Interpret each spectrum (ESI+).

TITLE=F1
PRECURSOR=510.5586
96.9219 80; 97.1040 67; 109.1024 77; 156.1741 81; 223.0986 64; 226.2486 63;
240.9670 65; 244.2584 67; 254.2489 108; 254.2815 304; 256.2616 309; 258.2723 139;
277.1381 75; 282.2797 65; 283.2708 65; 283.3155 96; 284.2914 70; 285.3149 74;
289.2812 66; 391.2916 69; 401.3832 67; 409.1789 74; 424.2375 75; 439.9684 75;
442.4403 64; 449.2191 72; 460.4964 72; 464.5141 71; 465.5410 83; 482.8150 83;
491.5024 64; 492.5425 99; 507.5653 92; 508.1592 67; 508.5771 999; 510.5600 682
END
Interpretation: Ion formula probably C34H72NO+. This scan alone may not settle the call. It comes off at 721 s.

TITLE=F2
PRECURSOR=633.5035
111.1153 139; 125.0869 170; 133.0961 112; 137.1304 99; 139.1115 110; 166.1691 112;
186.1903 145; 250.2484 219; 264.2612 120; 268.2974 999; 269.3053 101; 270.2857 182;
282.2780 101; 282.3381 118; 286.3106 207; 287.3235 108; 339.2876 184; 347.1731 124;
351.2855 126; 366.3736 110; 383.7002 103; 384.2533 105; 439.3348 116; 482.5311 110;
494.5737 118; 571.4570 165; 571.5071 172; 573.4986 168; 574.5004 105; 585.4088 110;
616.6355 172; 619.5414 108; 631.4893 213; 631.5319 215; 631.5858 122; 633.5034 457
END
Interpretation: Ion formula probably C39H69O6+. This scan alone may not settle the call. Some main peaks are unassigned, so the spectrum may be mixed. It comes off at 725 s.

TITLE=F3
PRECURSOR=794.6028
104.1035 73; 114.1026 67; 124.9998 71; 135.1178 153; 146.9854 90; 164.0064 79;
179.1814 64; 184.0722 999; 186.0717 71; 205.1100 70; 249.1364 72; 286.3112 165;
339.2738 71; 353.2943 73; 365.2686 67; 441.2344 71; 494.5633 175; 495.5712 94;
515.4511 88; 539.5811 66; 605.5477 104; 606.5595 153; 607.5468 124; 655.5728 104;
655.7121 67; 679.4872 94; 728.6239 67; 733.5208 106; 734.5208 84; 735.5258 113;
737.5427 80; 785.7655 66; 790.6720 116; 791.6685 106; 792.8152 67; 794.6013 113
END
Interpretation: Likely the lipid PC O-38:5 (C46H84NO7P, [M+H]+). It comes off at 740 s.
Annotated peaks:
794.6013 = precursor
737.5427 = C43H78O7P+ loss of C3H7N
735.5258 = C43H76O7P+ loss of C3H9N
607.5468 = C42H71O2+
605.5477 = C39H73O4+
494.5633 = C34H72N+
365.2686 = C22H37O4+
286.3112 = C18H40NO+
124.9998 = C2H6O4P+

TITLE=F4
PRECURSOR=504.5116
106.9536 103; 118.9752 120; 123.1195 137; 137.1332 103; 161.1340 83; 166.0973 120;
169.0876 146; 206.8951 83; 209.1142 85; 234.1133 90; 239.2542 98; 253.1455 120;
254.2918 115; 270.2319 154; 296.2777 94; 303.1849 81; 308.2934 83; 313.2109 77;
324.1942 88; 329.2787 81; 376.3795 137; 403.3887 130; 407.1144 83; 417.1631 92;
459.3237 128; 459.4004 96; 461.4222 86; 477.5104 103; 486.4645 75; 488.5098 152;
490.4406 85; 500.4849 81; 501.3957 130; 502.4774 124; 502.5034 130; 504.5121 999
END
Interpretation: Ion formula probably C32H67NNaO+. Another ion of the same compound would help confirm this. It comes off at 742 s.

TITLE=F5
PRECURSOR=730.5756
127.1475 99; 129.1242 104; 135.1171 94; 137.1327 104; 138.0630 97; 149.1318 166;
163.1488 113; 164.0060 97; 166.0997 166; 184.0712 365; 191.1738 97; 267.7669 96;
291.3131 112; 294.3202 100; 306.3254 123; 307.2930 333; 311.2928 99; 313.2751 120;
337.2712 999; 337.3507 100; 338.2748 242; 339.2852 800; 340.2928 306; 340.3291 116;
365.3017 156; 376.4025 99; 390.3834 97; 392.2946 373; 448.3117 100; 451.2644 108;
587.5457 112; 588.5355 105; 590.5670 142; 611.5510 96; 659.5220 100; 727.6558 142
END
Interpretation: Ion formula probably C41H81NO7P+. This scan alone may not settle the call. It comes off at 748 s.

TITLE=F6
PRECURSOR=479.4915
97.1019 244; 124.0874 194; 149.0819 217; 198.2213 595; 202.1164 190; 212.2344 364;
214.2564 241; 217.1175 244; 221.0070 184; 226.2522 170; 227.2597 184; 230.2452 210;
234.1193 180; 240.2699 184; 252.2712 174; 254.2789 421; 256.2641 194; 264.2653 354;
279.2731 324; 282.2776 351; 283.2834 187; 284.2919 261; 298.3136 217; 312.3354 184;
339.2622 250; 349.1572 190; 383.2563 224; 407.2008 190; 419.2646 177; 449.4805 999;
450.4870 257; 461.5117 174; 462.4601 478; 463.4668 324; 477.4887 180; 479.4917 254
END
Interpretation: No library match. No confident formula. Mass differences fit CH2O to 449.4805. Low-mass fragments fit 97.1019 C7H13+. It comes off at 748 s.

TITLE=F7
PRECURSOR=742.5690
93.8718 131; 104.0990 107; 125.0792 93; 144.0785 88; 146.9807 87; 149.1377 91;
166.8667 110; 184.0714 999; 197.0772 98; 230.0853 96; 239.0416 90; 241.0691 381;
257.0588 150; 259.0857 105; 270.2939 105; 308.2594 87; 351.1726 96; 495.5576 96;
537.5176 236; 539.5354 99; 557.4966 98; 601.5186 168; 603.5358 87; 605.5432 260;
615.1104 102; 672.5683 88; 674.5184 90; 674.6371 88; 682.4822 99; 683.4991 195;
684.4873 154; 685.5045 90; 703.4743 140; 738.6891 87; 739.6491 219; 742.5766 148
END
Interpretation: Ion formula probably C42H81NO7P+. It comes off at 749 s.
Annotated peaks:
742.5766 = precursor
683.4991 = C39H72O7P+ loss of C3H9N
672.5683 = C39H79NO5P+ loss of C3H2O2
603.5358 = C39H71O4+
601.5186 = C39H69O4+
539.5354 = C35H71O3+
308.2594 = C19H34NO2+

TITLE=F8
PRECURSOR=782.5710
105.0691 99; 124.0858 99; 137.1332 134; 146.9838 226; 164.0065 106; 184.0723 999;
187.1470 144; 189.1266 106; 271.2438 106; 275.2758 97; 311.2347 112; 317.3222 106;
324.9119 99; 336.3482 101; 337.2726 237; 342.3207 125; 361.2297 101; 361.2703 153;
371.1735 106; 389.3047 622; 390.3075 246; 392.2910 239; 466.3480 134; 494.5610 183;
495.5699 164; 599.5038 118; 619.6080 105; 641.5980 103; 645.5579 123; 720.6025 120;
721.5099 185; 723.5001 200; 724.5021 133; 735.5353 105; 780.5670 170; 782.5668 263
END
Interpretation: A weak lead: PC 36:4, C44H80NO8P, [M+H]+. This scan alone may not settle the call. It comes off at 753 s.
Annotated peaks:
782.5668 = precursor
724.5021 = C41H73O8P+•
721.5099 = C42H74O7P+ loss of C2H7NO
645.5579 = C38H78O5P+
494.5610 = C34H72N+
389.3047 = C25H41O3+
371.1735 = C22H28O3P+
361.2703 = C23H37O3+
337.2726 = C21H37O3+
189.1266 = C13H17O+
187.1470 = C14H19+
146.9838 = C4H4O4P+
105.0691 = C8H9+

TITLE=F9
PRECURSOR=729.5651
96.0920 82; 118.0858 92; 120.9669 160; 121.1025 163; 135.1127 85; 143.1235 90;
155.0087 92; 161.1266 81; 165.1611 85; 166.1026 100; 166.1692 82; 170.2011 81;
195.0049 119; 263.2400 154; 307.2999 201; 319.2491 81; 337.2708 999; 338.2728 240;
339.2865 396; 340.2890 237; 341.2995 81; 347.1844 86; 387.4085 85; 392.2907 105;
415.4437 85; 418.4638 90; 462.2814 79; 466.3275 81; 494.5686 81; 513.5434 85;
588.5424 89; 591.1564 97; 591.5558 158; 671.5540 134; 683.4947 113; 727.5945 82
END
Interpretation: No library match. No confident formula. Low-mass fragments fit 118.0858 C5H12NO2+. It comes off at 758 s.

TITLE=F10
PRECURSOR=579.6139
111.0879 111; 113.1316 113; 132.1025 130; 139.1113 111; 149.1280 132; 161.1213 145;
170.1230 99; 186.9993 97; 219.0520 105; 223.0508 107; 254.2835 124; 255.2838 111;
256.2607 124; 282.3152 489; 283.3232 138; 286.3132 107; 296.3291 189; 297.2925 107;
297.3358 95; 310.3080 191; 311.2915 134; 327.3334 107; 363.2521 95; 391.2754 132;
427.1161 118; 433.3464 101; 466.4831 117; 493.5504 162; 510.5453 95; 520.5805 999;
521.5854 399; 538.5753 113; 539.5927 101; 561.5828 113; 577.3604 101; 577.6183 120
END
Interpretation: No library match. Candidate ion formulas, none certain: C38H79N2O+ 0.22. Low-mass fragments fit 132.1025 C6H14NO2+, 113.1316 C8H17+. It comes off at 763 s.

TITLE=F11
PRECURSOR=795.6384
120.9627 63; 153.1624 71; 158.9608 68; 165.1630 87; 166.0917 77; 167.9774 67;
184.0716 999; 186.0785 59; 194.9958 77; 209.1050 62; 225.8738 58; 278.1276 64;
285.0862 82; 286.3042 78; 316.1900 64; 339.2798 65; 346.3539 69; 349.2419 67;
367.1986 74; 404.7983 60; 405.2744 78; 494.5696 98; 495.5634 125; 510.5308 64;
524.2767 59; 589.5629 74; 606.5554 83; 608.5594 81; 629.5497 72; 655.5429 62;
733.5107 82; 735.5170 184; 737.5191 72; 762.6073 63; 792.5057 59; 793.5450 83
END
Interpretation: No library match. No confident formula. Low-mass fragments fit 165.1630 C12H21+, 153.1624 C11H21+. It comes off at 767 s.

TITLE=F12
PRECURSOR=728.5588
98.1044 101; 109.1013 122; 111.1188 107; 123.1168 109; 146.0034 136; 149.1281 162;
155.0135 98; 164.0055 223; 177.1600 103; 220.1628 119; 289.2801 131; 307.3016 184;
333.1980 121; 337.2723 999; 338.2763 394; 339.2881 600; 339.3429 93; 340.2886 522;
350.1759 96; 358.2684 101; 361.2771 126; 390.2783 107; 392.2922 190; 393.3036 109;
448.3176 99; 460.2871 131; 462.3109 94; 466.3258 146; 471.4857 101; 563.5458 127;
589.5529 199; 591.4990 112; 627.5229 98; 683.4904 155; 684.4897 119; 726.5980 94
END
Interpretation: A weak lead: PA O-38:4, C41H75O7P, [M+NH4]+. It comes off at 781 s.
Annotated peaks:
684.4897 = C38H71NO7P+ loss of C3H8
589.5529 = C39H73O3+
466.3258 = C23H49NO6P+
448.3176 = C23H47NO5P+
393.3036 = C27H39NO+•
390.2783 = C27H36NO+
361.2771 = C26H35N+•
339.2881 = C21H39O3+
337.2723 = C21H37O3+
123.1168 = C9H15+
109.1013 = C8H13+

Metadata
Organism or sample type: Homo sapiens
Mass spectrometer: maXis
Sample: clinical group: cystic fibrosis; material: cystic fibrosis sputum; treatment: culture in medium at set pH; dose: pH 5.5
Project: WinCF pH Experiment Dec 2015
Keywords: Cystic Fibrosis
Repository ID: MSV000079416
